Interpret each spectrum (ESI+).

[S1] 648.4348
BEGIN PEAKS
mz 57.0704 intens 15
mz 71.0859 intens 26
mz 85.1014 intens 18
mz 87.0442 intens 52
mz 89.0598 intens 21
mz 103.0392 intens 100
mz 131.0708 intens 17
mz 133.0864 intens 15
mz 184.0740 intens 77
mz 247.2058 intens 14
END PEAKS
Low-mass fragments fit 133.0864 C6H13O3+, 131.0708 C6H11O3+, 103.0392 C4H7O3+, 89.0598 C4H9O2+, 87.0442 C4H7O2+, 85.1014 C6H13+, 71.0859 C5H11+, 57.0704 C4H9+. Often a marker: 89.0598 (polyethylene glycol unit); isomers are possible. No formula scored well. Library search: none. tR 5.4 min.

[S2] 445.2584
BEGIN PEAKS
mz 81.0701 intens 16 = C6H9+
mz 85.0286 intens 16 = C4H5O2+
mz 95.0857 intens 10 = C7H11+
mz 107.0858 intens 8 = C8H11+
mz 135.1174 intens 12 = C10H15+
mz 149.0965 intens 48 = C10H13O+
mz 165.0914 intens 20 = C10H13O2+
mz 189.1282 intens 8 = C13H17O+
mz 197.0817 intens 100 = C10H13O4+
mz 198.0851 intens 12
END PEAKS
Tentative composition C26H37O6+. (p = 0.57). tR 5.4 min.

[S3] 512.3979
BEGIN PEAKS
mz 81.0701 intens 42 = C6H9+
mz 89.0598 intens 29
mz 95.0857 intens 42 = C7H11+
mz 109.1015 intens 31 = C8H13+
mz 123.1172 intens 21 = C9H15+
mz 133.0864 intens 20
mz 139.0759 intens 34 = C8H11O2+
mz 177.0915 intens 100 = C11H13O2+
mz 441.3369 intens 22 = C29H45O3+ (H9NO3 lost)
mz 459.3473 intens 56 = C29H47O4+ (2 H2O + NH3 lost)
END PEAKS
Tentative composition C29H54NO6+. A better scan would help confirm this. (p = 0.67). tR 5.4 min.

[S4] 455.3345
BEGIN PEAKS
mz 81.0701 intens 4 = C6H9+
mz 95.0857 intens 5 = C7H11+
mz 107.0858 intens 4 = C8H11+
mz 109.1016 intens 4 = C8H13+
mz 115.0370 intens 40 = C3H8NaO3+
mz 121.1016 intens 3 = C9H13+
mz 123.1171 intens 2 = C9H15+
mz 135.1174 intens 3 = C10H15+
mz 165.0914 intens 3 = C10H13O2+
mz 455.3356 intens 100 = C24H48NaO6+ (precursor)
END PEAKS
Tentative composition C24H48NaO6+. A better scan would help confirm this. (p = 0.72). tR 5.4 min.

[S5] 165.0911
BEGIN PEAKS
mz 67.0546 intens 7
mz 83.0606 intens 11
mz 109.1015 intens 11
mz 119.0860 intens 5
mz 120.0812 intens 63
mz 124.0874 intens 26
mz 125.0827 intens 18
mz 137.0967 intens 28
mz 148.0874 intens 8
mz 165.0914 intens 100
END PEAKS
Mass differences fit CO to 137.0967. Low-mass fragments fit 137.0967 C9H13O+, 120.0812 C8H10N+, 119.0860 C9H11+, 109.1015 C8H13+, 67.0546 C5H7+. Often a marker: 120.0812 (phenylalanine immonium); isomers are possible. No formula scored well. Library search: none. tR 5.4 min.

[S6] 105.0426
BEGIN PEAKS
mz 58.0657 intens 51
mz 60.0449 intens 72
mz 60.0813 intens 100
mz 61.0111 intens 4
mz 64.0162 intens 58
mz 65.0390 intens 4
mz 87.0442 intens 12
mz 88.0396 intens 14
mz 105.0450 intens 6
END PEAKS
Composition C4H6N2Na+; not identified further. This ion alone may not settle the call. tR 5.5 min.

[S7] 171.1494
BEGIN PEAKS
mz 69.0703 intens 6 = C5H9+
mz 72.0448 intens 49 = C3H6NO+ (C6H13N lost)
mz 83.0858 intens 14 = C6H11+ (C3H8N2O lost)
mz 84.0446 intens 76 = C4H6NO+ (C5H13N lost)
mz 86.0966 intens 73 = C5H12N+ (C4H7NO lost)
mz 89.0711 intens 73 = C3H9N2O+ (C6H10 lost)
mz 130.0505 intens 100
mz 130.0868 intens 10
mz 132.1025 intens 24
mz 171.1496 intens 90 = C9H19N2O+ (precursor)
END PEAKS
Tentative composition C9H19N2O+. (p = 0.57). tR 5.5 min.

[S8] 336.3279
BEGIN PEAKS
mz 57.0704 intens 59 = C4H9+
mz 67.0547 intens 56 = C5H7+
mz 69.0703 intens 67 = C5H9+
mz 71.0859 intens 65 = C5H11+
mz 81.0702 intens 85 = C6H9+
mz 83.0858 intens 65 = C6H11+
mz 89.0599 intens 87
mz 95.0857 intens 100 = C7H11+
mz 97.1014 intens 66 = C7H13+
mz 109.1016 intens 57 = C8H13+
END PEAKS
Tentative composition C22H42NO+. (p = 0.87). tR 5.5 min.

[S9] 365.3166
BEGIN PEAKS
mz 73.0764 intens 10 = C3H9N2+
mz 84.0446 intens 8 = C4H6NO+
mz 101.0712 intens 100 = C4H9N2O+
mz 126.0555 intens 6 = C6H8NO2+
mz 138.0556 intens 8 = C7H8NO2+
mz 144.0660 intens 9
mz 186.0767 intens 8
mz 204.0873 intens 5
mz 263.2010 intens 10 = C17H27O2+
mz 347.3066 intens 6 = C22H39N2O+ (H2O lost)
END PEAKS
Ion C22H41N2O2+, likely [M+H]+ of C22H40N2O2; structure open. (p = 0.84). tR 5.6 min.
Ranked candidates for C22H40N2O2 [M+H]+: 20% CCCCCCCCC=CCCCCCCCC(=O)NC1CCNC1=O (in silico); 80% none of these

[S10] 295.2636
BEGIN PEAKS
mz 69.0703 intens 96 = C5H9+
mz 81.0701 intens 98 = C6H9+
mz 83.0858 intens 87 = C6H11+
mz 95.0857 intens 100 = C7H11+
mz 97.1014 intens 90 = C7H13+
mz 109.1015 intens 64 = C8H13+
mz 121.1016 intens 53 = C9H13+
mz 133.1017 intens 54 = C10H13+
mz 245.2267 intens 90 = C18H29+ (CH6O2 lost)
mz 263.2373 intens 72 = C18H31O+ (CH4O lost)
END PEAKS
Tentatively the lipid FA 18:1;O methyl ester (C19H36O3, [M+H-H2O]+). (p = 0.66). tR 5.6 min.

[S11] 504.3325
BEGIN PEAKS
mz 81.0701 intens 13 = C6H9+
mz 93.0700 intens 7 = C7H9+
mz 95.0857 intens 18 = C7H11+
mz 107.0858 intens 8 = C8H11+
mz 109.1015 intens 13 = C8H13+
mz 121.1016 intens 7 = C9H13+
mz 123.1172 intens 10 = C9H15+
mz 197.0817 intens 100 = C10H13O4+
mz 198.0850 intens 11
mz 237.1125 intens 9 = C13H17O4+
END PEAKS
Ion C29H46NO6+, likely [M+NH4]+ of C29H42O6; structure open. (p = 0.89). tR 5.6 min.

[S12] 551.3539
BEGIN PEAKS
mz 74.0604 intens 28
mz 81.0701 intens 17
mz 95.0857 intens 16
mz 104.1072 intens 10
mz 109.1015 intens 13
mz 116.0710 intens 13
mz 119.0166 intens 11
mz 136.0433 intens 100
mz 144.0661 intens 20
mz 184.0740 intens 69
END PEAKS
Low-mass fragments fit 144.0661 C6H10NO3+, 116.0710 C5H10NO2+, 109.1015 C8H13+, 104.1072 C5H14NO+, 95.0857 C7H11+, 81.0701 C6H9+, 74.0604 C3H8NO+. No formula scored well. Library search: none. tR 5.6 min.

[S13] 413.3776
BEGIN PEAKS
mz 85.0286 intens 63
mz 104.0531 intens 14
mz 133.0323 intens 8
mz 149.0965 intens 100 = C10H13O+
mz 150.0587 intens 26
mz 150.0998 intens 11
mz 175.1123 intens 11 = C12H15O+
mz 189.1281 intens 97 = C13H17O+
mz 190.1314 intens 15
mz 203.1437 intens 7 = C14H19O+
END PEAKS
Tentative composition C29H49O+. (p = 0.58). tR 5.6 min.

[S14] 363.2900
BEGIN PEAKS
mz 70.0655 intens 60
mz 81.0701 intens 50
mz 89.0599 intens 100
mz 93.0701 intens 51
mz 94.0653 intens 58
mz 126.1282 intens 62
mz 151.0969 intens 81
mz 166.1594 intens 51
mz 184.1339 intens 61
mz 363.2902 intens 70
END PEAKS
Low-mass fragments fit 126.1282 C8H16N+, 94.0653 C6H8N+, 93.0701 C7H9+, 89.0599 C4H9O2+, 81.0701 C6H9+, 70.0655 C4H8N+. Often a marker: 89.0599 (polyethylene glycol unit), 70.0655 (proline immonium); isomers are possible. No formula scored well. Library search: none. tR 5.7 min.

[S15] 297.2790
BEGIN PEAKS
mz 57.0704 intens 72 = C4H9+
mz 69.0703 intens 100 = C5H9+
mz 81.0701 intens 84 = C6H9+
mz 83.0858 intens 98 = C6H11+
mz 95.0857 intens 88 = C7H11+
mz 97.1014 intens 88 = C7H13+
mz 121.1016 intens 85 = C9H13+
mz 135.1174 intens 89 = C10H15+
mz 149.1329 intens 64 = C11H17+
mz 247.2424 intens 93 = C18H31+ (CH6O2 lost)
END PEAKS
Tentatively the lipid FA 18:1 methyl ester (C19H36O2, [M+H]+). (p = 0.65). tR 5.7 min.

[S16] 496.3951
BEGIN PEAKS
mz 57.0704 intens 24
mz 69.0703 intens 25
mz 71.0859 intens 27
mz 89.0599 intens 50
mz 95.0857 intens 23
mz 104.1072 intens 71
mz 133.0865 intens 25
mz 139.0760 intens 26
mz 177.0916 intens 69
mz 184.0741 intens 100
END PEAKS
Low-mass fragments fit 133.0865 C6H13O3+, 104.1072 C5H14NO+, 95.0857 C7H11+, 89.0599 C4H9O2+, 71.0859 C5H11+, 69.0703 C5H9+, 57.0704 C4H9+. Often a marker: 133.0865 (polyethylene glycol unit), 104.1072 (choline), 89.0599 (polyethylene glycol unit); isomers are possible. No formula scored well. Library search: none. tR 5.7 min.

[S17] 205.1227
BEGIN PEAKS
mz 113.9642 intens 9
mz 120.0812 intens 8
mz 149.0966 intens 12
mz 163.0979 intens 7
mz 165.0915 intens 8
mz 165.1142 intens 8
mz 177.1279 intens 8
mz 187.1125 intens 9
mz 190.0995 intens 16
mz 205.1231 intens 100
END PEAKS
Mass differences fit H2O to 187.1125, CO to 177.1279. Low-mass fragments fit 149.0966 C10H13O+. No formula scored well. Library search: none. tR 5.7 min.

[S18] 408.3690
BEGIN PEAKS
mz 57.0705 intens 45 = C4H9+
mz 71.0859 intens 43 = C5H11+
mz 72.0812 intens 86
mz 89.0599 intens 100
mz 95.0857 intens 26 = C7H11+
mz 106.0655 intens 33
mz 118.0866 intens 69
mz 133.0865 intens 43
mz 155.0109 intens 30
mz 195.1236 intens 41 = C8H19O5+
END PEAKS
Tentative composition C22H50NO5+. (p = 0.76). tR 5.7 min.

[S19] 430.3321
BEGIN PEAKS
mz 69.0703 intens 8 = C5H9+
mz 81.0701 intens 4 = C6H9+
mz 83.0858 intens 6 = C6H11+
mz 95.0857 intens 6 = C7H11+
mz 120.0812 intens 100 = C8H10N+
mz 121.0845 intens 9
mz 165.0915 intens 19 = C10H13O2+
mz 166.0867 intens 82 = C9H12NO2+
mz 167.0706 intens 7 = C9H11O3+
mz 167.0900 intens 8
END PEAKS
Tentatively the lipid FA 18:1 amide of phenylalanine (C27H43NO3, [M+H]+). (p = 0.51). tR 5.7 min.

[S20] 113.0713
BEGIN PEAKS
mz 54.0344 intens 11 = C3H4N+ (C2H5NO lost)
mz 59.0609 intens 10 = C2H7N2+ (C3H2O lost)
mz 68.0499 intens 8 = C4H6N+ (CH3NO lost)
mz 70.0655 intens 10 = C4H8N+ (HNCO lost)
mz 72.0812 intens 9
mz 83.0606 intens 100 = C4H7N2+ (CH2O lost)
mz 83.0857 intens 9
mz 96.0445 intens 16 = C5H6NO+ (NH3 lost)
mz 96.0809 intens 11
mz 113.0712 intens 30 = C5H9N2O+ (precursor)
END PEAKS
Ion C5H9N2O+, likely [M+H]+ of C5H8N2O; structure open. (p = 0.74). tR 5.8 min.

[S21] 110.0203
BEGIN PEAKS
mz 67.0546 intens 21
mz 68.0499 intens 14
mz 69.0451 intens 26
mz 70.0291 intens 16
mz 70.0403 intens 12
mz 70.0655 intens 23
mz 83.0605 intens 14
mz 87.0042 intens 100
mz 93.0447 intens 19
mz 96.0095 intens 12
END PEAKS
Low-mass fragments fit 70.0291 C3H4NO+. No formula scored well. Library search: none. tR 5.8 min.

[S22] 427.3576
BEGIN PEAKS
mz 69.0703 intens 25 = C5H9+
mz 83.0857 intens 12 = C6H11+
mz 85.0286 intens 28 = C4H5O2+
mz 95.0857 intens 7 = C7H11+
mz 149.0965 intens 8 = C10H13O+
mz 165.0914 intens 100 = C10H13O2+
mz 166.0946 intens 10
mz 191.1073 intens 8 = C12H15O2+
mz 205.1229 intens 11 = C13H17O2+
mz 427.3596 intens 8 = C29H47O2+ (precursor)
END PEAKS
Ion C29H47O2+, likely [M+H]+ of C29H46O2; structure open. (p = 0.83). tR 5.8 min.
Ranked candidates for C29H46O2 [M+H]+: 49% CC(C)=CCCC(C)=CCCC(C)CCCC1(C)CCc2c(C)c(O)c(C)c(C)c2O1; 51% none of these

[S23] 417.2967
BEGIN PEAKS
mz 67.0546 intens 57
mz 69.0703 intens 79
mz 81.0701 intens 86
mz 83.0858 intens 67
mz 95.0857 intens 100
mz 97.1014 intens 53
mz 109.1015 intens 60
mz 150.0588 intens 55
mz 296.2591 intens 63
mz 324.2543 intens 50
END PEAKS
Low-mass fragments fit 109.1015 C8H13+, 97.1014 C7H13+, 95.0857 C7H11+, 83.0858 C6H11+, 81.0701 C6H9+, 69.0703 C5H9+, 67.0546 C5H7+. Formula candidates: C21H41N2O6+ (score 0.35, explains 86%). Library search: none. tR 5.8 min.

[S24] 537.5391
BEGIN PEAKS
mz 57.0704 intens 2
mz 71.0859 intens 2
mz 184.0740 intens 2
mz 264.2691 intens 6 = C18H34N+
mz 281.2955 intens 30 = C18H37N2+
mz 282.2796 intens 100 = C18H36NO+
mz 283.2830 intens 18
mz 299.3061 intens 23 = C18H39N2O+
mz 300.3095 intens 4
mz 537.5386 intens 4 = C34H69N2O2+ (precursor)
END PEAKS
[M+H]+ of C34H68N2O2; a weak lead is N-[2-(hexadecanoylamino)ethyl]hexadecanamide, CCCCCCCCCCCCCCCC(=O)NCCNC(=O)CCCCCCCCCCCCCCC or something close to it. Likely class: Fatty Acyls. (p = 0.68). tR 5.8 min.
Ranked candidates for C34H68N2O2 [M+H]+: 68% N-[2-(hexadecanoylamino)ethyl]hexadecanamide, CCCCCCCCCCCCCCCC(=O)NCCNC(=O)CCCCCCCCCCCCCCC; 32% none of these

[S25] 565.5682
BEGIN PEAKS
mz 264.2690 intens 6 = C18H34N+
mz 281.2956 intens 27 = C18H37N2+
mz 282.2796 intens 100 = C18H36NO+
mz 283.2830 intens 19
mz 299.3061 intens 19 = C18H39N2O+
mz 309.3268 intens 26 = C20H41N2+
mz 310.3111 intens 85 = C20H40NO+
mz 311.3143 intens 19
mz 327.3374 intens 17 = C20H43N2O+
mz 565.5684 intens 6 = C36H73N2O2+ (precursor)
END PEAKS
[M+H]+ of C36H72N2O2; probably N-[2-(hexadecanoylamino)ethyl]octadecanamide, CCCCCCCCCCCCCCCCCC(=O)NCCNC(=O)CCCCCCCCCCCCCCC or a near isomer. Likely class: Fatty Acyls. (p = 0.73). tR 5.8 min.
Ranked candidates for C36H72N2O2 [M+H]+: 73% N-[2-(hexadecanoylamino)ethyl]octadecanamide, CCCCCCCCCCCCCCCCCC(=O)NCCNC(=O)CCCCCCCCCCCCCCC; 27% none of these

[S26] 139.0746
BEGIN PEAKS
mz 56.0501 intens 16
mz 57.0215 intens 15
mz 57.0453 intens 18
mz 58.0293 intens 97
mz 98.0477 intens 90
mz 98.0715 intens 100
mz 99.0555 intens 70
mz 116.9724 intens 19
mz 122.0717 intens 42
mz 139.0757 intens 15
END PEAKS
Low-mass fragments fit 99.0555 C4H7N2O+, 98.0715 C4H8N3+. No formula scored well. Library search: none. tR 5.9 min.

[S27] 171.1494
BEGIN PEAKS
mz 55.0548 intens 7 = C4H7+
mz 72.0447 intens 56 = C3H6NO+ (C6H13N lost)
mz 83.0858 intens 14 = C6H11+ (C3H8N2O lost)
mz 84.0446 intens 7 = C4H6NO+ (C5H13N lost)
mz 86.0966 intens 14 = C5H12N+ (C4H7NO lost)
mz 89.0711 intens 87 = C3H9N2O+ (C6H10 lost)
mz 112.0758 intens 5 = C6H10NO+ (C3H9N lost)
mz 130.0505 intens 7
mz 130.0616 intens 8
mz 171.1495 intens 100 = C9H19N2O+ (precursor)
END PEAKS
Ion C9H19N2O+, likely [M+H]+ of C9H18N2O; structure open. (p = 0.90). tR 5.9 min.
Ranked candidates for C9H18N2O [M+H]+: 45% 3-Cyclohexyl-1,1-dimethylurea, CN(C)C(=O)NC1CCCCC1; 55% none of these

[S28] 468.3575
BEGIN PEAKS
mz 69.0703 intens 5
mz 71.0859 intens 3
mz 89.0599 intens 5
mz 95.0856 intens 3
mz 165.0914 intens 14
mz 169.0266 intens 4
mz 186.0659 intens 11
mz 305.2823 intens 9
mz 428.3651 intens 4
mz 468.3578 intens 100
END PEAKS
Low-mass fragments fit 95.0856 C7H11+, 89.0599 C4H9O2+, 71.0859 C5H11+, 69.0703 C5H9+. Often a marker: 89.0599 (polyethylene glycol unit); isomers are possible. No formula scored well. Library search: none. tR 5.9 min.

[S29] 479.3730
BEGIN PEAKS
mz 69.0703 intens 34 = C5H9+
mz 71.0859 intens 37 = C5H11+
mz 81.0702 intens 39 = C6H9+
mz 83.0858 intens 32 = C6H11+
mz 89.0599 intens 33
mz 95.0856 intens 40 = C7H11+
mz 109.1016 intens 31 = C8H13+
mz 139.0760 intens 32 = C8H11O2+
mz 165.0915 intens 100 = C10H13O2+
mz 428.3654 intens 88
END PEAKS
Tentative composition C29H51O5+. This ion alone may not settle the call. (p = 0.85). tR 5.9 min.

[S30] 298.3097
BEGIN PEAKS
mz 57.0704 intens 7 = C4H9+
mz 69.0703 intens 9 = C5H9+
mz 95.0857 intens 7 = C7H11+
mz 145.1015 intens 10
mz 197.1332 intens 9
mz 211.1488 intens 8
mz 253.1955 intens 19
mz 271.1443 intens 9
mz 282.2793 intens 15 = C18H36NO+ (CH4 lost)
mz 298.3107 intens 100 = C19H40NO+ (precursor)
END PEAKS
Tentative composition C19H40NO+. A better scan would help confirm this. (p = 0.87). tR 5.9 min.

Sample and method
Organism or sample type: Mus musculus
Acquired on: Q-Exactive
Study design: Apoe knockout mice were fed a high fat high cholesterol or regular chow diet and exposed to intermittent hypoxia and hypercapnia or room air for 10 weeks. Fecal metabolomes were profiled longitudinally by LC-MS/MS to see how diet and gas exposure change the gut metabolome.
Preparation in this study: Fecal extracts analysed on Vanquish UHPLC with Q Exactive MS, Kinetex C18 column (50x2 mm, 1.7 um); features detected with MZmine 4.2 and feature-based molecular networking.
Material: feces
Genotype: Apoe knockout
Dataset: ApoEKO IHC mousegut
